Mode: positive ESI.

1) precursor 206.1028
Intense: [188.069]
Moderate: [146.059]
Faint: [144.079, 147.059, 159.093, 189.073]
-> Best ion formula, uncertain: C8H16NO5+. This scan alone may not settle the call. Elutes at 1.5 min.

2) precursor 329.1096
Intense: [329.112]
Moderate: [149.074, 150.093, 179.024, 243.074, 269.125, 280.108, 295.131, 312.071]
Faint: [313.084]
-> No annotation. Elutes at 3.0 min.

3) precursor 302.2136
Intense: [165.162 [C12H21+ (C4H11NO2S lost)]]
Moderate: [133.100 [C10H13+ (C6H19NO2S lost)], 189.165, 207.174 [C14H23O+ (C2H9NOS lost)], 285.185 [C16H29O2S+ (NH3 lost)]]
Faint: [157.123 [C9H17O2+ (C7H15NS lost)], 161.126, 166.162, 225.189, 300.118]
-> Composition C16H32NO2S+; not identified further. This scan alone may not settle the call. Confidence 0.95. Elutes at 3.8 min.

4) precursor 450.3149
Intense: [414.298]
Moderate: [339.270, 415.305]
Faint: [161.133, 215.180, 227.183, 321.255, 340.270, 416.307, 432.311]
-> Best ion formula, uncertain: C33H40N+. Possibly formed in the source. Elutes at 3.8 min.

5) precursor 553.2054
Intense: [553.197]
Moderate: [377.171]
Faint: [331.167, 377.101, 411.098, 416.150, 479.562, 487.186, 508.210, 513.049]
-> Mass differences fit C6H8O6 to 377.171. Elutes at 3.8 min.

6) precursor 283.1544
Intense: [223.132 [C13H19O3+ (C2H4O2 lost)]]
Moderate: [224.134, 247.251]
Faint: [115.041, 165.138, 193.117, 264.114, 265.152, 266.142, 283.153 [precursor]]
-> Best ion formula, uncertain: C15H23O5+. This ion alone may not settle the call. Confidence 0.86. Elutes at 4.3 min.

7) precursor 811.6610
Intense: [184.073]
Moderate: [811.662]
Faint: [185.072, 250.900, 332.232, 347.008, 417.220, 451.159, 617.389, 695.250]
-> Likely formula C47H91N2O6P ([M+H]+, ion C47H92N2O6P+). This scan alone may not settle the call. Confidence 0.74. Elutes at 5.3 min.

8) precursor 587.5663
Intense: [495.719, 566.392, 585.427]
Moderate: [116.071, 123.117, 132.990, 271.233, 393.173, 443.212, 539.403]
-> Small ions: 123.117 C9H15+, 116.071 C5H10NO2+. Elutes at 5.4 min.

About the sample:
Organism: Homo sapiens
Acquired on: maXis
Project: DrugMetabolism
